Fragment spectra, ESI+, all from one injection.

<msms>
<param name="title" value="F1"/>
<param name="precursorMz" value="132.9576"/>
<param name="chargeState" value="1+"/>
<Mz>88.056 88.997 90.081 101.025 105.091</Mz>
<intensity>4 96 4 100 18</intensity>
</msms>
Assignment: Reads as inorganic or metal-containing ion. This scan alone may not settle the call. Estimated probability 0.71. Observed at 11.7 min.

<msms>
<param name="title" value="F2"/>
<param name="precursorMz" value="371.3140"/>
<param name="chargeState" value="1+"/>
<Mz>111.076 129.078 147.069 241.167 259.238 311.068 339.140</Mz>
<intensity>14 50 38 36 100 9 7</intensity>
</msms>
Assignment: Best ion formula, uncertain: C22H43O4+. This scan alone may not settle the call. Much of the strong signal is not assigned to this ion. Observed at 11.8 min.

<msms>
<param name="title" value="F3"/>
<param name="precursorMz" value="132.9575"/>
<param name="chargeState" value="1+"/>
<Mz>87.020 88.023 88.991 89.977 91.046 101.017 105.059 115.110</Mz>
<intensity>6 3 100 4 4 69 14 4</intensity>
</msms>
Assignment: Reads as inorganic or metal-containing ion. This scan alone may not settle the call. Estimated probability 0.67. Observed at 11.8 min.

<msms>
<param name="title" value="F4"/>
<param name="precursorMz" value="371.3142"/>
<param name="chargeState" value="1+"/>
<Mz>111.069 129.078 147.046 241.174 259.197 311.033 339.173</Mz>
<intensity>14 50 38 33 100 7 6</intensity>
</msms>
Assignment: Best ion formula, uncertain: C22H43O4+. This scan alone may not settle the call. Much of the strong signal is not assigned to this ion. Observed at 11.8 min.

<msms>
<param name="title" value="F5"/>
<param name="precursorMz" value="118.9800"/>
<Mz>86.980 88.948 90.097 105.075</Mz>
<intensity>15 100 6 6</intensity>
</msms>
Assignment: Reads as inorganic or metal-containing ion. This scan alone may not settle the call. Estimated probability 0.78. Observed at 11.8 min.

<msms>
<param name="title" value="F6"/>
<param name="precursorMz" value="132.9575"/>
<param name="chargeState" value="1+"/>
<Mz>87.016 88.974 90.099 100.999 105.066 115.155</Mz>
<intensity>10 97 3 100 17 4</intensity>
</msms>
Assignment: Reads as inorganic or metal-containing ion. This scan alone may not settle the call. Estimated probability 0.67. Observed at 11.8 min.

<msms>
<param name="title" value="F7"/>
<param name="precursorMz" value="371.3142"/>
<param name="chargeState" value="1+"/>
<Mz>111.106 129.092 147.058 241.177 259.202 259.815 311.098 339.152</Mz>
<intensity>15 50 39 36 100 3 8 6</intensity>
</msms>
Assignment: Best ion formula, uncertain: C22H43O4+. This scan alone may not settle the call. Much of the strong signal is not assigned to this ion. Observed at 11.8 min.

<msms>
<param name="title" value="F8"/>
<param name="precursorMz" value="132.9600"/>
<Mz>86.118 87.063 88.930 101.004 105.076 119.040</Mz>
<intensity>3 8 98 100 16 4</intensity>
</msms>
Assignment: Reads as inorganic or metal-containing ion. This scan alone may not settle the call. Estimated probability 0.78. Observed at 11.8 min.

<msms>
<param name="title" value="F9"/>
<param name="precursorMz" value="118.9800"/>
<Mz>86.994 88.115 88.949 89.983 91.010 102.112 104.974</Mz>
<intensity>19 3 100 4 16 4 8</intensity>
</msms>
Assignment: Reads as inorganic or metal-containing ion. This scan alone may not settle the call. Estimated probability 0.78. Observed at 11.8 min.

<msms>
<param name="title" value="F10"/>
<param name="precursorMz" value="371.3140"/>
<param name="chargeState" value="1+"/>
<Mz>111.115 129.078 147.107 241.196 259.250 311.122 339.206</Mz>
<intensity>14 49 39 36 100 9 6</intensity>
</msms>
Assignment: Best ion formula, uncertain: C22H43O4+. This scan alone may not settle the call. Much of the strong signal is not assigned to this ion. Observed at 11.8 min.

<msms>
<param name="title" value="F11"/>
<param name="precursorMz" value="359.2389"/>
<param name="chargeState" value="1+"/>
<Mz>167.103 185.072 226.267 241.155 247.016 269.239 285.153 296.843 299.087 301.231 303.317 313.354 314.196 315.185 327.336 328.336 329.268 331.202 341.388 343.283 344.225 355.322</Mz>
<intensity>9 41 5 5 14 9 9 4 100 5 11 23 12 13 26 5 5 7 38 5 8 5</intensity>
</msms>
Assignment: Reads as siloxane background ion. This scan alone may not settle the call. Estimated probability 0.93. Observed at 11.8 min.

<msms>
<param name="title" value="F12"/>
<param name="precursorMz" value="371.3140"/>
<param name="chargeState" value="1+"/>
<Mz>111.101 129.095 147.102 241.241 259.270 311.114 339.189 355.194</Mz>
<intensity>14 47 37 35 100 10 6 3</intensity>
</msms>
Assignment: Best ion formula, uncertain: C22H43O4+. This scan alone may not settle the call. Much of the strong signal is not assigned to this ion. Observed at 11.8 min.

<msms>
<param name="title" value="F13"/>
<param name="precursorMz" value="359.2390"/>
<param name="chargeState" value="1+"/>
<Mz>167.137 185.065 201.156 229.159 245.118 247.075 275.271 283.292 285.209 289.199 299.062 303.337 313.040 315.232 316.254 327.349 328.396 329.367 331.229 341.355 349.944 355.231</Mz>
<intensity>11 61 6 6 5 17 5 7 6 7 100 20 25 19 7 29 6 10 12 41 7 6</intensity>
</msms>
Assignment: Reads as siloxane background ion. This scan alone may not settle the call. Estimated probability 0.93. Observed at 11.8 min.

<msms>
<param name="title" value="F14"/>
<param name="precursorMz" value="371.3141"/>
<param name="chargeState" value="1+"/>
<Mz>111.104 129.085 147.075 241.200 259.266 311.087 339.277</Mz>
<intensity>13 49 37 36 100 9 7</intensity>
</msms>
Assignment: Best ion formula, uncertain: C22H43O4+. This scan alone may not settle the call. Much of the strong signal is not assigned to this ion. Observed at 11.8 min.

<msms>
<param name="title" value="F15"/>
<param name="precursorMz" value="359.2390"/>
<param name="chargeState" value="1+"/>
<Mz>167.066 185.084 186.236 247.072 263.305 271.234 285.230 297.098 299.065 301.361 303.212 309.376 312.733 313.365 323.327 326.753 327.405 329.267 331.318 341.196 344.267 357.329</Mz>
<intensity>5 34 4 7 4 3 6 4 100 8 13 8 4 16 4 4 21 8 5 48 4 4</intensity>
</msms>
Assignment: Reads as siloxane background ion. This scan alone may not settle the call. Estimated probability 0.93. Observed at 11.9 min.

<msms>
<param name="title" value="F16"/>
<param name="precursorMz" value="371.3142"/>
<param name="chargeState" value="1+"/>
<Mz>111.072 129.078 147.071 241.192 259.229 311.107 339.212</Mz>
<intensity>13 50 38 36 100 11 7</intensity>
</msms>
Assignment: Best ion formula, uncertain: C22H43O4+. This scan alone may not settle the call. Much of the strong signal is not assigned to this ion. Observed at 11.9 min.

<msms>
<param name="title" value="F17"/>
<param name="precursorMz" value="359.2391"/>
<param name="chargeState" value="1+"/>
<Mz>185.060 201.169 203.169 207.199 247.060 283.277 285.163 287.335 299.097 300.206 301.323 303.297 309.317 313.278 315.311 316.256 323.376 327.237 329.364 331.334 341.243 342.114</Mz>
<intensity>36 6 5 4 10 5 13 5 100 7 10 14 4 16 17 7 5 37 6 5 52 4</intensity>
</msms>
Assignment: Reads as siloxane background ion. This scan alone may not settle the call. Estimated probability 0.93. Observed at 11.9 min.

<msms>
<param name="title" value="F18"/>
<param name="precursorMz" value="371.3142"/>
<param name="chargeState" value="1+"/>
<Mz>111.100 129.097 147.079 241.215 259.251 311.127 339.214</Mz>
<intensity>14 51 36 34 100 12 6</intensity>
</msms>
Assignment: Best ion formula, uncertain: C22H43O4+. This scan alone may not settle the call. Much of the strong signal is not assigned to this ion. Observed at 11.9 min.

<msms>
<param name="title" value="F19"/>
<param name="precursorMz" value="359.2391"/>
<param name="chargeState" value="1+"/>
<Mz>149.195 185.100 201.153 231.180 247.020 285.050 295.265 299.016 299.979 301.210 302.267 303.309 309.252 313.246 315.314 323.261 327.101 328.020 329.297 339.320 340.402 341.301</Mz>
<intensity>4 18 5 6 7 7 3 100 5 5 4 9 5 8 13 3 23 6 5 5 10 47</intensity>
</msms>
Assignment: Reads as siloxane background ion. This scan alone may not settle the call. Estimated probability 0.93. Observed at 11.9 min.

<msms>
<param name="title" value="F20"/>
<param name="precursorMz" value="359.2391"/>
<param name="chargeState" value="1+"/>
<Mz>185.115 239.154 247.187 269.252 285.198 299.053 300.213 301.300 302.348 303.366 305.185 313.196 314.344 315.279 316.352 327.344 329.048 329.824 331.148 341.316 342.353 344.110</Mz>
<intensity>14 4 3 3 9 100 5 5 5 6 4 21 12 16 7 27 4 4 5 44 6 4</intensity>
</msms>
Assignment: Reads as siloxane background ion. This scan alone may not settle the call. Estimated probability 0.93. Observed at 11.9 min.

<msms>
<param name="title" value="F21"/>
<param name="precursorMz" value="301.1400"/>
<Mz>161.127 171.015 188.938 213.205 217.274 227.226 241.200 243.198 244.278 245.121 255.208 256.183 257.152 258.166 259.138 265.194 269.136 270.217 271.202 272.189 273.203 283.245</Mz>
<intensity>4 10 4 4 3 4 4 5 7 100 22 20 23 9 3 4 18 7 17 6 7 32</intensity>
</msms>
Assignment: Neutral losses: CO2 to 257.152. The ion is C16H22NaO4+. This ion alone may not settle the call. Much of the strong signal is not assigned to this ion. Observed at 11.9 min.

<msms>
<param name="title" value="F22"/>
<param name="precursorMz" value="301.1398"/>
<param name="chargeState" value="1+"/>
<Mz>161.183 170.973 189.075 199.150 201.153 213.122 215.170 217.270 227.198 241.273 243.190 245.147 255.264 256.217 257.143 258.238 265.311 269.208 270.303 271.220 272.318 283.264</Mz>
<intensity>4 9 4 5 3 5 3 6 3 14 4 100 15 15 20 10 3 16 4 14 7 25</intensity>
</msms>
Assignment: The ion is C16H22NaO4+. This ion alone may not settle the call. Much of the strong signal is not assigned to this ion. Observed at 12.0 min.

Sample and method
Mass spectrometer: LTQ Orbitrap Velos (Thermo Scientific)
Study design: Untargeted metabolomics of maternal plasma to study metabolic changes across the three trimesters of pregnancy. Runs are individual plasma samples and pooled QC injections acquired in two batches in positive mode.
Run type: pooled QC
Project: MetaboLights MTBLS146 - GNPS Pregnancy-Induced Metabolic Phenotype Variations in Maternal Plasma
Tags: Homo sapiens
Repository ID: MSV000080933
